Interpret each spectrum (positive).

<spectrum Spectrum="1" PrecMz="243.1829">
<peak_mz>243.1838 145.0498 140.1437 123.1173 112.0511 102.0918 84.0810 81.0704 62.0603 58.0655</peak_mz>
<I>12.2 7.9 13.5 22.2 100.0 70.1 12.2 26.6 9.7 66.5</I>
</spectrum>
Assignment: Reads as multiply charged ion. This ion alone may not settle the call. Estimated probability 0.90. tR 251 s. Collision energy 35.

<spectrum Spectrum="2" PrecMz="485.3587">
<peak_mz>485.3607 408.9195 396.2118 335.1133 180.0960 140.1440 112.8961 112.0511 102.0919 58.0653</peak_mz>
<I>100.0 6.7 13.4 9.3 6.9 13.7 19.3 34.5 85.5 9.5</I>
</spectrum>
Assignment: Unassigned. tR 255 s. Collision energy 35.

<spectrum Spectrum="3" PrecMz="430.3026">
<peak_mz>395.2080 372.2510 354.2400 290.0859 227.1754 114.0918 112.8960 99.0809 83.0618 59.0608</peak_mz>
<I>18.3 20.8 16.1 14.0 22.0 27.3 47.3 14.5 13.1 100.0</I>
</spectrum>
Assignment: No confident match or formula. tR 264 s. Collision energy 35.

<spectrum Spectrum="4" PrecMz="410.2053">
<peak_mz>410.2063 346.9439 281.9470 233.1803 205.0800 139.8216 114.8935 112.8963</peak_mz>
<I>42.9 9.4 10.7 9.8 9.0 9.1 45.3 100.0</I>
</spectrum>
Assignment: The ion is C18H33KN3O5+. This ion alone may not settle the call. Some main peaks are unassigned, so the spectrum may be mixed. tR 265 s. Collision energy 35.

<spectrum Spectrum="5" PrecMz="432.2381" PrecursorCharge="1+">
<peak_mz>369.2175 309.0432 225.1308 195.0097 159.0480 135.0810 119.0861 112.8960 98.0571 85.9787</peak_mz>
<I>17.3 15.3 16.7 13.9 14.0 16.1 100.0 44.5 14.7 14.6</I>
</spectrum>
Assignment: Ion formula probably C24H34NO6+. This ion alone may not settle the call. tR 270 s. Collision energy 35.

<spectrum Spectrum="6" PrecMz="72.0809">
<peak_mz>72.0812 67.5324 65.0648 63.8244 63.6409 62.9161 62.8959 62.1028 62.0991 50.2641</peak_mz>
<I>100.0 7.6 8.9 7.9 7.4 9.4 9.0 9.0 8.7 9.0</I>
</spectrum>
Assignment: Ion formula probably C4H10N+. May be an in-source fragment. tR 274 s. Collision energy 35.

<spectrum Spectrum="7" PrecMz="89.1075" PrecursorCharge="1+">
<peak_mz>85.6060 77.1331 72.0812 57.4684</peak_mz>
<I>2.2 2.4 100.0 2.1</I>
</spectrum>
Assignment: Likely formula C4H12N2 ([M+H]+, ion C4H13N2+). This scan alone may not settle the call. Estimated probability 0.83. tR 278 s. Collision energy 35.
Fragment ions: 72.0812: C4H10N+ (NH3 lost)
Chance of each structure for C4H12N2 [M+H]+: 0.14 Putrescine, NCCCCN; 0.04 1,1-Dimethylethylenediamine, CN(C)CCN; 0.04 N-Ethylethylenediamine, CCNCCN; 0.03 N'-methylpropane-1,3-diamine, CNCCCN; 0.75 not listed

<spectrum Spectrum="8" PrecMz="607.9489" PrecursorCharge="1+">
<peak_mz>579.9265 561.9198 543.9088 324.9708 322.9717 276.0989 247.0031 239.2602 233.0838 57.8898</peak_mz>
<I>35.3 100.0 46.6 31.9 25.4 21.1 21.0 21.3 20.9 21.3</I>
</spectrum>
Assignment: Reads as inorganic or metal-containing ion. Estimated probability 0.65. tR 306 s. Collision energy 35.

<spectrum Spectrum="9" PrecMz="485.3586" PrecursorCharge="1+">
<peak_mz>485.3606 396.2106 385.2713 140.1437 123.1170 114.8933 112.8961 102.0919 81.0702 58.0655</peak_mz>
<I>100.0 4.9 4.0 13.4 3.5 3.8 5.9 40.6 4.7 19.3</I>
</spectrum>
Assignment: Ion formula probably C26H49N2O6+. Estimated probability 0.81. tR 307 s. Collision energy 35.
Fragment ions: 58.0655: C3H8N+; 81.0702: C6H9+; 102.0919: C5H12NO+; 123.1170: C9H15+; 140.1437: C9H18N+; 385.2713: C20H37N2O5+ (C6H12O lost); 485.3606: C26H49N2O6+ precursor
Chance of each structure for C26H48N2O6 [M+H]+: 0.17 CC1(C)CC(OC(=O)CCC(=O)OC2CC(C)(C)N(CCO)C(C)(C)C2)CC(C)(C)N1CCO; 0.07 CCON1C(C)(C)CC(OC(=O)CCC(=O)OC2CC(C)(C)N(OCC)C(C)(C)C2)CC1(C)C; 0.07 CC(O)N1C(C)(C)CC(OC(=O)CCC(=O)OC2CC(C)(C)N(C(C)O)C(C)(C)C2)CC1(C)C; 0.05 CC1(C)CC(C(CC(=O)O)(C(=O)O)C2CC(C)(C)N(CCO)C(C)(C)C2)CC(C)(C)N1CCO; 0.64 not listed

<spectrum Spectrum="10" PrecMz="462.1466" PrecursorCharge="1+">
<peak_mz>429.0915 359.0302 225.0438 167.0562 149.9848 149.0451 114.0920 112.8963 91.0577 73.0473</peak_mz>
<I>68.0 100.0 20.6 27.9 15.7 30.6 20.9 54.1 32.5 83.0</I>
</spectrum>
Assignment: Reads as siloxane background ion. Estimated probability 0.95. tR 321 s. Collision energy 35.

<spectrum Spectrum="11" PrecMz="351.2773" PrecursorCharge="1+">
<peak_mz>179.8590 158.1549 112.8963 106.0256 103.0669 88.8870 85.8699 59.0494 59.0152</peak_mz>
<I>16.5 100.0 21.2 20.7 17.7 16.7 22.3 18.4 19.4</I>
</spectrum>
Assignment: Unknown. tR 323 s. Collision energy 35.

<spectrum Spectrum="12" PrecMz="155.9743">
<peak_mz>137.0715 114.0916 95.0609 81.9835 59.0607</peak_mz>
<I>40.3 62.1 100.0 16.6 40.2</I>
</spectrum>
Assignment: No annotation. tR 331 s. Collision energy 35.

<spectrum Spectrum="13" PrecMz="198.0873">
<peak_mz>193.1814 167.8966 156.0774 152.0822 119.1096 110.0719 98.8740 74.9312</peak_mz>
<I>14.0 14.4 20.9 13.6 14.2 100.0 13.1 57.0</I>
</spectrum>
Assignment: [M+H]+ of C8H11N3O3, probably N-Acetylhistidine, CC(=O)NC(Cc1cnc[nH]1)C(=O)O. This scan alone may not settle the call. Estimated probability 0.87. tR 335 s. Collision energy 35.
Fragment ions: 110.0719: C5H8N3+ histidine immonium; 152.0822: C7H10N3O+ (CH2O2 lost); 156.0774: C6H10N3O2+ (C2H2O lost)
Chance of each structure for C8H11N3O3 [M+H]+: 0.87 N-Acetylhistidine, CC(=O)NC(Cc1cnc[nH]1)C(=O)O; 0.13 not listed

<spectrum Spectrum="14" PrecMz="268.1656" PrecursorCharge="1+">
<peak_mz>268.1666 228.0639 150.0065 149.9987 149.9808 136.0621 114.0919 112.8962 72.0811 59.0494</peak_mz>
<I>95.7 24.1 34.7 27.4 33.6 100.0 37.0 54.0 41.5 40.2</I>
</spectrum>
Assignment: Ion formula probably C13H22N3O3+. This scan alone may not settle the call. tR 338 s. Collision energy 35.

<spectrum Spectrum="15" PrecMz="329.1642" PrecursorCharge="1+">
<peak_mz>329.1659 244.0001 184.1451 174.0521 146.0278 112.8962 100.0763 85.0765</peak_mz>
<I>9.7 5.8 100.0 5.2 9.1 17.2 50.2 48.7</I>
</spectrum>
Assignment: Tentative formulas, best first: C14H25N4O3S+, score 0.32. tR 340 s. Collision energy 35.

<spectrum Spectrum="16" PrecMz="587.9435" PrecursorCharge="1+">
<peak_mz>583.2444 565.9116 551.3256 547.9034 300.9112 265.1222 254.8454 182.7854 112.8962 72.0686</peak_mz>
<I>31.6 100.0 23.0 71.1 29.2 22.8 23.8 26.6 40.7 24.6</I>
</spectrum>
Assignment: Reads as inorganic or metal-containing ion. Estimated probability 0.65. tR 342 s. Collision energy 35.

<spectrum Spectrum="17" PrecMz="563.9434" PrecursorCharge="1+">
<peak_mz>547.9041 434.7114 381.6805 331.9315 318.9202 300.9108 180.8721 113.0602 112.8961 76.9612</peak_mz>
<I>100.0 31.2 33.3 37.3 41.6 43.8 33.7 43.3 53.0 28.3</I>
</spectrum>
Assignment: Reads as inorganic or metal-containing ion. Estimated probability 0.65. tR 342 s. Collision energy 35.

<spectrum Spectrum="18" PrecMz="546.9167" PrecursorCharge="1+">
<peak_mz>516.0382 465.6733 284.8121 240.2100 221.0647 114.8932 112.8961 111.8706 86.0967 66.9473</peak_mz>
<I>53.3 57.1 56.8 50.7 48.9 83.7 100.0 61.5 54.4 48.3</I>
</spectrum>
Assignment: Reads as inorganic or metal-containing ion. Estimated probability 0.65. tR 342 s. Collision energy 35.

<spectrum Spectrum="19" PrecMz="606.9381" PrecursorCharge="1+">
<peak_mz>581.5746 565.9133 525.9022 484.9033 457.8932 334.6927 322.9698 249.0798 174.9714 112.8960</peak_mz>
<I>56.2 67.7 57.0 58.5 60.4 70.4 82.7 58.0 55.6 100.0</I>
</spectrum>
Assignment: Reads as inorganic or metal-containing ion. Estimated probability 0.65. tR 342 s. Collision energy 35.

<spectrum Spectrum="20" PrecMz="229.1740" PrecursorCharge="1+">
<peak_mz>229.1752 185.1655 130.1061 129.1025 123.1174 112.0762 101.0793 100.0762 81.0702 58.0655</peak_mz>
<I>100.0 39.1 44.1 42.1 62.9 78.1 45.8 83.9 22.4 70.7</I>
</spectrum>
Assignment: Unassigned. tR 345 s. Collision energy 35.

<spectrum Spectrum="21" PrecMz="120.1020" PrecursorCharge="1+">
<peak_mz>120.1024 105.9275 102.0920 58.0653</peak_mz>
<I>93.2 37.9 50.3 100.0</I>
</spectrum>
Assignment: Likely formula C5H13NO2 ([M+H]+, ion C5H14NO2+). Estimated probability 0.76. tR 350 s. Collision energy 35.
Fragment ions: 58.0653: C3H8N+ (C2H6O2 lost); 102.0920: C5H12NO+ (H2O lost); 120.1024: C5H14NO2+ precursor
Chance of each structure for C5H13NO2 [M+H]+: 0.35 Methyldiethanolamine, CN(CCO)CCO; 0.07 3-(dimethylamino)propane-1,2-diol, CN(C)CC(O)CO; 0.07 1-[(2R)-2-aminopropoxy]ethanol, CC(N)COC(C)O; 0.51 not listed

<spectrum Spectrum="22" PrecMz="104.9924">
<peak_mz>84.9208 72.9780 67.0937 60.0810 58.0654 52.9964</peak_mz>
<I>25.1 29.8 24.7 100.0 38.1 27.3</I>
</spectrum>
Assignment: No annotation. tR 360 s. Collision energy 35.

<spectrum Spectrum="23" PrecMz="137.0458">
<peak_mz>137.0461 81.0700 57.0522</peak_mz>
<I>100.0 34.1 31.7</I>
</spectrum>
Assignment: The ion is C5H5N4O+. This scan alone may not settle the call. The spectrum may be mixed. tR 360 s. Collision energy 35.

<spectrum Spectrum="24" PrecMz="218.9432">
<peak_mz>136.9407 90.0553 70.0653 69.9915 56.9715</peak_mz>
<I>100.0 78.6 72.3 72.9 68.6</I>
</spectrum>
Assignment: Reads as inorganic or metal-containing ion. This scan alone may not settle the call. Estimated probability 0.78. tR 361 s. Collision energy 35.

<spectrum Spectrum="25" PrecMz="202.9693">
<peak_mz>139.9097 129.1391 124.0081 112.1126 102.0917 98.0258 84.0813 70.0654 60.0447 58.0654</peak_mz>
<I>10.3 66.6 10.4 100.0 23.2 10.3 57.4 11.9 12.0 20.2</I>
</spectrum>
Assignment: Unknown. The spectrum may be mixed. tR 361 s. Collision energy 35.

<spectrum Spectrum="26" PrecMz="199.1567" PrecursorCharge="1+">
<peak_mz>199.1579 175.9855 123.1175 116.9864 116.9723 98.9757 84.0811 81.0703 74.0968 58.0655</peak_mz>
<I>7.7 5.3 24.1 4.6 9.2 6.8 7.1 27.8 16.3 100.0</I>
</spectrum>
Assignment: Reads as multiply charged ion. This ion alone may not settle the call. Estimated probability 0.90. tR 361 s. Collision energy 35.

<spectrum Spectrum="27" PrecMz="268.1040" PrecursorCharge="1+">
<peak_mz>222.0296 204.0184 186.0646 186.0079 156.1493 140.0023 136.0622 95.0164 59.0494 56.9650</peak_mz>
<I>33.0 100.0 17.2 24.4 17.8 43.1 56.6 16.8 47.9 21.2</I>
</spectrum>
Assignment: Mass differences fit C5H8O4 to 136.0622. The spectrum may be mixed. tR 361 s. Collision energy 35.

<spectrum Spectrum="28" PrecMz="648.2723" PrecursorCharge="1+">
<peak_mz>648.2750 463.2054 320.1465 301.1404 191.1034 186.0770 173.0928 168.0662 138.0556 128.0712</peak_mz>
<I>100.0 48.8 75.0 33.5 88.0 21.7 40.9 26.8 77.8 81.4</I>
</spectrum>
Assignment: Likely formula C26H41N5O14 ([M+H]+, ion C26H42N5O14+). Estimated probability 0.79. tR 365 s. Collision energy 35.
Fragment ions: 128.0712: C6H10NO2+; 138.0556: C7H8NO2+; 168.0662: C8H10NO3+; 173.0928: C7H13N2O3+; 186.0770: C8H12NO4+; 191.1034: C7H15N2O4+; 301.1404: C13H21N2O6+; 320.1465: C12H22N3O7+; 648.2750: C26H42N5O14+ precursor
Chance of each structure: 0.21 CC(=O)NC1C2OCC(O2)C(O)C1OC(C)C(=O)NC(C)C(=O)NC(CCC(=O)NC(CCCC(N)C(=O)O)C(=O)O)C(=O)O as [M+H]+; 0.13 CC(=O)NC1C(O)OC(CO)C(O)C1OC(C)C(=O)NC(C)C(=O)NC(CCC(=O)NC(CCCC(N)C(=O)O)C(=O)O)C(=O)O as [M+H-H2O]+; 0.66 not listed

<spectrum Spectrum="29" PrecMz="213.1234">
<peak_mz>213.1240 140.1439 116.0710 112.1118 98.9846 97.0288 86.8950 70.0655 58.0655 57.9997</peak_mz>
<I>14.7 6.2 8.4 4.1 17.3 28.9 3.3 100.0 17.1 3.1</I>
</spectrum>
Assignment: [M+H]+ of C10H16N2O3; a weak lead is Pro-Pro, O=C(O)C1CCCN1C(=O)C1CCCN1 or something close to it. Estimated probability 0.50. tR 374 s. Collision energy 35.
Fragment ions: 58.0655: C3H8N+ (C7H9NO3 lost); 70.0655: C4H8N+ (C6H9NO3 lost); 97.0288: C5H5O2+ (C5H12N2O lost); 112.1118: C7H14N+ (C3H3NO3 lost); 116.0710: C5H10NO2+ (C5H7NO lost); 213.1240: C10H17N2O3+ precursor
Chance of each structure for C10H16N2O3 [M+H]+: 0.50 Pro-Pro, O=C(O)C1CCCN1C(=O)C1CCCN1; 0.50 not listed

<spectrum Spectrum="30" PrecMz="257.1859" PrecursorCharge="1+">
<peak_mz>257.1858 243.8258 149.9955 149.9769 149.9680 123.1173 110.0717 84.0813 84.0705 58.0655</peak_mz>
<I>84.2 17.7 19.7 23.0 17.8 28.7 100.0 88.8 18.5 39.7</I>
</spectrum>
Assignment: Unknown. tR 374 s. Collision energy 35.

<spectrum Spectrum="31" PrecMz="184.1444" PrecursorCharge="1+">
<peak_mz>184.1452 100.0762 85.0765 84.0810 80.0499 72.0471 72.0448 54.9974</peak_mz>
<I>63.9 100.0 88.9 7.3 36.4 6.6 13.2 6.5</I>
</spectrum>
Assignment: Likely formula C9H17N3O ([M+H]+, ion C9H18N3O+). Estimated probability 0.73. tR 375 s. Collision energy 35.
Fragment ions: 72.0448: C3H6NO+ (C6H12N2 lost); 80.0499: C5H6N+ (C4H12N2O lost); 84.0810: C5H10N+ (C4H8N2O lost); 85.0765: C4H9N2+ (C5H9NO lost); 100.0762: C5H10NO+ (C4H8N2 lost); 184.1452: C9H18N3O+ precursor

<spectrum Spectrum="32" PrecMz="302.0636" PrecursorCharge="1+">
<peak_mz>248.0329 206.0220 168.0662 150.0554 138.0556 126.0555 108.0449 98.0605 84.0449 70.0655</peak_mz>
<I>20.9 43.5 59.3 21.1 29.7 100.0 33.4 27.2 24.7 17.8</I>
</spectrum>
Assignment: [M+H]+ of C8H16NO9P, probably N-Acetyl-D-Glucosamine 6-Phosphate, CC(=O)NC1C(O)OC(COP(=O)(O)O)C(O)C1O. Estimated probability 0.71. tR 377 s. Collision energy 35.
Fragment ions: 70.0655: C4H8N+; 84.0449: C4H6NO+; 98.0605: C5H8NO+; 108.0449: C6H6NO+ (C2H11O8P lost); 126.0555: C6H8NO2+ (C2H9O7P lost); 138.0556: C7H8NO2+ (CH9O7P lost); 150.0554: C8H8NO2+ (H9O7P lost); 206.0220: C6H9NO5P+ (C2H8O4 lost); 248.0329: C8H11NO6P+ (3 H2O lost)
Chance of each structure for C8H16NO9P [M+H]+: 0.71 N-Acetyl-D-Glucosamine 6-Phosphate, CC(=O)NC1C(O)OC(COP(=O)(O)O)C(O)C1O; 0.03 CC(=O)NC(C=O)C(O)C(O)C(O)COP(=O)(O)O; 0.26 not listed

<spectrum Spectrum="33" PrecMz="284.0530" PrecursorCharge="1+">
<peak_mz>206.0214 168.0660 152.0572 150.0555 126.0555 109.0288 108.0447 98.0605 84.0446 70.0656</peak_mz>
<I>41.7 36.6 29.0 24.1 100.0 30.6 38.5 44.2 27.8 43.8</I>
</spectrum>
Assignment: [M+H-H2O]+ of C8H16NO9P, probably N-Acetyl-D-Glucosamine 6-Phosphate, CC(=O)NC1C(O)OC(COP(=O)(O)O)C(O)C1O. Estimated probability 0.73. tR 377 s. Collision energy 35.
Fragment ions: 70.0656: C4H8N+; 84.0446: C4H6NO+; 98.0605: C5H8NO+ (C3H7O7P lost); 108.0447: C6H6NO+ (C2H9O7P lost); 109.0288: C6H5O2+ (C2H10NO6P lost); 126.0555: C6H8NO2+ (C2H7O6P lost); 150.0555: C8H8NO2+ (H7O6P lost); 206.0214: C6H9NO5P+ (C2H6O3 lost)
Chance of each structure for C8H16NO9P [M+H-H2O]+: 0.73 N-Acetyl-D-Glucosamine 6-Phosphate, CC(=O)NC1C(O)OC(COP(=O)(O)O)C(O)C1O; 0.27 not listed

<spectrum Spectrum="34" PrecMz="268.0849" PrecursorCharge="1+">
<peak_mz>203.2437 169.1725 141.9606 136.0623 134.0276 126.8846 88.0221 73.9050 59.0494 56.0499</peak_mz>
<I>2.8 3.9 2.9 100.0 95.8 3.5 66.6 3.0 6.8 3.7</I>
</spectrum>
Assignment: Ion formula probably C9H18NO6S+. Estimated probability 0.76. tR 384 s. Collision energy 35.
Fragment ions: 59.0494: C3H7O+; 88.0221: C3H6NS+ (C6H12O6 lost); 134.0276: C4H8NO2S+ (C5H10O4 lost)

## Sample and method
Source: Vibrio cholerae
Acquired on: Thermo Fusion Orbitrap
Study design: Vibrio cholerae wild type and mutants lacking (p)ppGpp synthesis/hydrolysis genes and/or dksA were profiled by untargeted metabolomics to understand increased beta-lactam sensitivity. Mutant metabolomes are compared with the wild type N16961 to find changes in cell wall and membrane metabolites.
Sample: method: hilic pos; material: bacterial cells; strain: N16961 background; factor: mutanat; sample source: Bacterial origin
Title: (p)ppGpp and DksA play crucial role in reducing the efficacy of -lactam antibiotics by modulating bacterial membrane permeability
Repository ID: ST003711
